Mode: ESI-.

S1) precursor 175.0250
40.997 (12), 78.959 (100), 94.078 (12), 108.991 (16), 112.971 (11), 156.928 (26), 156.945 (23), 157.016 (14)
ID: Ion C6H7O6-, likely [M-H]- of C6H8O6; structure open. Much of the strong signal is not assigned to this ion. The spectrum may be mixed. RT = 326 s Energy setting: 30.

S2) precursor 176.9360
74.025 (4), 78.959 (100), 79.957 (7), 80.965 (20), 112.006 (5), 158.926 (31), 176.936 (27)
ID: Reads as inorganic or metal-containing ion. RT = 326 s Energy setting: 30.

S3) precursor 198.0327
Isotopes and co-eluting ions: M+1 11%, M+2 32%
72.009 (53, C2H2NO2-), 78.959 (60, CClO2-), 96.970 (20), 102.970 (7), 118.067 (8, C8H8N- (CHClO2 lost)), 125.016 (33, C7H6Cl- (C2H3NO2 lost)), 126.056 (65, C6H8NO2- (C3HCl lost)), 137.016 (30, C8H6Cl- (CH3NO2 lost)), 156.936 (59), 162.057 (15, C9H8NO2- (HCl lost)), 178.984 (18), 179.984 (5), 181.006 (100, C9H6ClO2- (NH3 lost)), 198.032 (25, precursor)
ID: Tentatively 2-Chloro-phenylalanine, NC(Cc1ccccc1Cl)C(=O)O (C9H10ClNO2, [M-H]-). RT = 326 s Energy setting: 30.
Ranked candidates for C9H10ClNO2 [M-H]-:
2-Chloro-phenylalanine, NC(Cc1ccccc1Cl)C(=O)O (64%)
3-chloro-phenylalanine, NC(Cc1cccc(Cl)c1)C(=O)O (4%)
Fenclonine, NC(Cc1ccc(Cl)cc1)C(=O)O (4%)
none of these (28%)

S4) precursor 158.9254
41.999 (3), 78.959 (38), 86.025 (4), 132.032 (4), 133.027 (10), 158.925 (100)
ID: The ion at 78.959 would be the monomer if this is a proton-bound dimer. Precursor loses HPO3 to 78.959. RT = 326 s Energy setting: 30.

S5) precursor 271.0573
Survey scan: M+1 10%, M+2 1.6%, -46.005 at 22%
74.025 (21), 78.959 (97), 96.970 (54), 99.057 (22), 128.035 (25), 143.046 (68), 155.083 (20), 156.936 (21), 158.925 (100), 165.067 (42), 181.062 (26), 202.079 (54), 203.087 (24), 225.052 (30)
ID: Ion formula probably C10H11N2O7-. Much of the strong signal is not assigned to this ion. RT = 326 s Energy setting: 30.

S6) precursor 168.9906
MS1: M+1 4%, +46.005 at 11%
78.959 (100, O3P- (C3H6O3 lost)), 96.970 (37, H2O4P- (C3H4O2 lost)), 168.991 (6, precursor)
ID: [M-H]- of C3H7O6P; a weak lead is Glyceraldehyde 3-phosphate, O=CC(O)COP(=O)(O)O or something close to it. RT = 327 s Energy setting: 30.
Ranked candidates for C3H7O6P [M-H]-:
Glyceraldehyde 3-phosphate, O=CC(O)COP(=O)(O)O (40%)
2-phosphonooxypropanoic acid, CC(OP(=O)(O)O)C(=O)O (3%)
none of these (57%)

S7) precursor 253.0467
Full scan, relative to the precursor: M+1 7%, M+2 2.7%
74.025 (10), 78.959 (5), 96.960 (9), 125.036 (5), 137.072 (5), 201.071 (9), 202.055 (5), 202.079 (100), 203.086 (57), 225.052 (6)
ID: Small ions: 74.025 C2H4NO2-. RT = 327 s Energy setting: 30.

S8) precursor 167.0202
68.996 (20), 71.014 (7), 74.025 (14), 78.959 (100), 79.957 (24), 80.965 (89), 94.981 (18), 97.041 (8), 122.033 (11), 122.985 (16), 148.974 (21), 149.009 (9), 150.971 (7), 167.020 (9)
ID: Reads as inorganic or metal-containing ion. A better scan would help confirm this. The spectrum may be mixed. RT = 327 s Energy setting: 30.

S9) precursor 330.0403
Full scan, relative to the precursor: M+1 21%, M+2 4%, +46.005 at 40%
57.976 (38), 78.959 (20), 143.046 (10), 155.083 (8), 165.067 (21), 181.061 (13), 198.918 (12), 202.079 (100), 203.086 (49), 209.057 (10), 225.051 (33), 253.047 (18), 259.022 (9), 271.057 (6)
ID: Ion formula probably C11H12N3O7S-. This spectrum alone may not be enough to confirm it. Much of the strong signal is not assigned to this ion. RT = 327 s Energy setting: 30.

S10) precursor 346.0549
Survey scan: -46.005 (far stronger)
78.959 (100, O3P-), 96.970 (49, H2O4P-), 113.024 (8, C5H5O3-), 128.036 (6, C5H6NO3-), 135.031 (10, C5H3N4O-), 136.964 (14, C2H2O5P-), 150.981 (5), 171.007 (7), 201.072 (5), 202.079 (68), 203.086 (39), 211.001 (7, C5H8O7P-), 346.055 (4, precursor)
ID: Ion formula probably C10H13N5O7P-. RT = 327 s Energy setting: 30.

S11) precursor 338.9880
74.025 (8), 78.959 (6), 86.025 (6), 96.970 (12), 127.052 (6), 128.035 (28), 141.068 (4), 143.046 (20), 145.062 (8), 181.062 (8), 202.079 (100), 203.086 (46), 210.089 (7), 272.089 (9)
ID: Ion formula probably C6H13O12P2-. Another ion of the same compound would help confirm this. Much of the strong signal is not assigned to this ion. RT = 327 s Energy setting: 30.

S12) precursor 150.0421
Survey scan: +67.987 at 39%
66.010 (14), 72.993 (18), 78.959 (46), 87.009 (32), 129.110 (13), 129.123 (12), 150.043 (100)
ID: Ion formula probably C5H4N5O-. A better scan would help confirm this. RT = 328 s Energy setting: 30.

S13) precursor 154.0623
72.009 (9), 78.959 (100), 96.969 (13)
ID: The ion is C6H8N3O2-. A better scan would help confirm this. Much of the strong signal is not assigned to this ion. RT = 328 s Energy setting: 30.

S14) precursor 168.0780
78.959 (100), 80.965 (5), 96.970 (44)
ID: Ion formula probably C7H10N3O2-. This spectrum alone may not be enough to confirm it. Much of the strong signal is not assigned to this ion. RT = 328 s Energy setting: 30.

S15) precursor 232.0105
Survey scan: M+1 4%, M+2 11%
78.959 (100, O3P- metaphosphate), 120.981 (25), 136.964 (10, C2H2O5P- (C2H6N3Na lost)), 174.947 (16), 201.071 (4), 202.079 (53), 203.087 (26), 214.942 (7)
ID: Likely Phosphocreatine, CN(CC(=O)O)C(=N)NP(=O)(O)O (C4H10N3O5P, [M+Na-2H]-). Class: Carboxylic acids and derivatives. Another ion of the same compound would help confirm this. RT = 328 s Energy setting: 30.

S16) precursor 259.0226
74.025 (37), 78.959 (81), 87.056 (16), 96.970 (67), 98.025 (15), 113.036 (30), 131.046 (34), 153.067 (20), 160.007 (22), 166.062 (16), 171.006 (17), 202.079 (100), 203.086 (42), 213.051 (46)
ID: Ion formula probably C6H12O9P-. Much of the strong signal is not assigned to this ion. The spectrum may be mixed. RT = 329 s Energy setting: 30.

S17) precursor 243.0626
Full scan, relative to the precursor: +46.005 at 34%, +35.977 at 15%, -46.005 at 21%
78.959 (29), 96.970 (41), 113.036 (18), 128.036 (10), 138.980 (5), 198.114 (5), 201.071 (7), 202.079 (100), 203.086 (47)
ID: Small ions: 128.036 C5H6NO3-, 113.036 C4H5N2O2-. RT = 329 s Energy setting: 30.

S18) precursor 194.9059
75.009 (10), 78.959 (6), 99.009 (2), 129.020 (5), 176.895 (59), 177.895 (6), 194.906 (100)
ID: Reads as inorganic or metal-containing ion. RT = 329 s Energy setting: 30.

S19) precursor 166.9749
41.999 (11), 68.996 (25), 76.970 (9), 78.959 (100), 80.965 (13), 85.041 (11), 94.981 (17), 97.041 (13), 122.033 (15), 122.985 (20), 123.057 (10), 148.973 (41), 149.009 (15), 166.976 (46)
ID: Ion C3H4O6P-, likely [M-H]- of C3H5O6P; structure open. The spectrum may be mixed. RT = 329 s Energy setting: 30.

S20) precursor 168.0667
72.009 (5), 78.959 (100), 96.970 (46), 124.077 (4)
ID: Reads as inorganic or metal-containing ion. The spectrum may be mixed. RT = 329 s Energy setting: 30.

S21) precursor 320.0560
74.025 (12, C2H4NO2-), 96.960 (8, HO4S-), 100.004 (9, C3H2NO3-), 105.997 (12, C2H4NO2S-), 128.035 (31, C5H6NO3-), 143.046 (20, C5H7N2O3-), 165.067 (8, C8H9N2O2-), 175.017 (10), 179.047 (7, C8H7N2O3-), 201.071 (8, C8H13N2O2S-), 202.079 (100), 203.086 (56), 225.051 (22, C9H9N2O5- (CH5NO2S lost)), 253.047 (12, C10H9N2O6- (H5NOS lost))
ID: Ion formula probably C10H14N3O7S-. Another ion of the same compound would help confirm this. RT = 330 s Energy setting: 30.

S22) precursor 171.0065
41.999 (5), 78.959 (100, O3P- (C3H8O3 lost)), 96.970 (10, H2O4P- (C3H6O2 lost)), 127.077 (9), 171.007 (18, precursor)
ID: Ion C3H8O6P-, likely [M-H]- of C3H9O6P; structure open. A better scan would help confirm this. RT = 330 s Energy setting: 30.
Ranked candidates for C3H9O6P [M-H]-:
Glycerol 3-phosphate, O=P(O)(O)OCC(O)CO (48%)
Glycerol 2-phosphate, O=P(O)(O)OC(CO)CO (20%)
none of these (32%)

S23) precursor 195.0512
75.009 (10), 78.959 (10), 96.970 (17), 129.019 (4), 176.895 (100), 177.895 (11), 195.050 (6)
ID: Ion formula probably C6H11O7-. A better scan would help confirm this. The spectrum may be mixed. RT = 330 s Energy setting: 30.

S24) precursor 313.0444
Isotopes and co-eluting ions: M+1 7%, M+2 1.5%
78.959 (22, O3P-), 96.970 (100, H2O4P-), 101.036 (5, C3H5N2O2-), 138.980 (24, C2H4O5P-), 202.079 (20), 203.086 (9), 214.049 (11, C5H13NO6P- (C3HNO3 lost)), 294.881 (5)
ID: Tentatively Phosphoribosyl-N-formylglycineamide, O=CNCC(=O)NC1OC(COP(=O)(O)O)C(O)C1O (C8H15N2O9P, [M-H]-). RT = 330 s Energy setting: 30.
Ranked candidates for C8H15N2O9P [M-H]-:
Phosphoribosyl-N-formylglycineamide, O=CNCC(=O)NC1OC(COP(=O)(O)O)C(O)C1O (64%)
O=CNCC(=O)NC1OCC(O)C(O)C1OP(=O)(O)O (3%)
none of these (33%)

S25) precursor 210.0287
78.959 (100, O3P- metaphosphate), 85.029 (5), 96.970 (9, H2O4P- dihydrogen phosphate), 152.996 (13, C3H6O5P- (CH3N3 lost)), 202.079 (9), 203.087 (4)
ID: Likely Phosphocreatine, CN(CC(=O)O)C(=N)NP(=O)(O)O (C4H10N3O5P, [M-H]-). Class: Carboxylic acids and derivatives. RT = 330 s Energy setting: 30.
Ranked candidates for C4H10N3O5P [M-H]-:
Phosphocreatine, CN(CC(=O)O)C(=N)NP(=O)(O)O (84%)
none of these (16%)

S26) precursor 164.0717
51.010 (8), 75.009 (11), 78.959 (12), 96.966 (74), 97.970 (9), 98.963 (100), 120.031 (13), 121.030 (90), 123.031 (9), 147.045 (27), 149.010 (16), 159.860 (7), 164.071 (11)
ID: The ion is C9H10NO2-. The spectrum may be mixed. RT = 331 s Energy setting: 30.

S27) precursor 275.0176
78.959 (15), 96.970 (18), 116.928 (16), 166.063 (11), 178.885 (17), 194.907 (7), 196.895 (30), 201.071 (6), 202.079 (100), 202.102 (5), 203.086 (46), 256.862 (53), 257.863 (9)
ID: The ion is C6H12O10P-. Much of the strong signal is not assigned to this ion. The spectrum may be mixed. RT = 331 s Energy setting: 30.

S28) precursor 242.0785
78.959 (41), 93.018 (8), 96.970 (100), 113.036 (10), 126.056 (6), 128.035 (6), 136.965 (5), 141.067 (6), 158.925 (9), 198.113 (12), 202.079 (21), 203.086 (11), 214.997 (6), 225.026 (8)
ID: Small ions: 141.067 C6H9N2O2-, 128.035 C5H6NO3-, 126.056 C6H8NO2-, 113.036 C4H5N2O2-. The spectrum may be mixed. RT = 331 s Energy setting: 30.

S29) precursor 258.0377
74.025 (13, C2H4NO2-), 78.959 (100, O3P-), 96.970 (59, H2O4P-), 100.004 (7, C3H2NO3-), 113.036 (13), 131.046 (14), 138.980 (9, C2H4O5P-), 151.051 (7), 153.067 (7), 171.006 (10, C3H8O6P- (C3H5NO2 lost)), 180.078 (9), 202.079 (70), 203.086 (34), 238.902 (10)
ID: Ion formula probably C6H13NO8P-. A better scan would help confirm this. RT = 332 s Energy setting: 30.
Ranked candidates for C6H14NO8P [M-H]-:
glycero-3-phosphoserine, NC(COP(=O)(O)OCC(O)CO)C(=O)O (11%)
Glucosamine-1P, NC1C(OP(=O)(O)O)OC(CO)C(O)C1O (7%)
none of these (82%)

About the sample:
Acquired on: Thermo Orbitrap Exploris 120
Run details: run type: pooled QC; material: Tumor cells; chromatography: HILIC; ACQUITY UPLC BEH Amide (150 x 2.1 mm, 1.7 μm)
Title: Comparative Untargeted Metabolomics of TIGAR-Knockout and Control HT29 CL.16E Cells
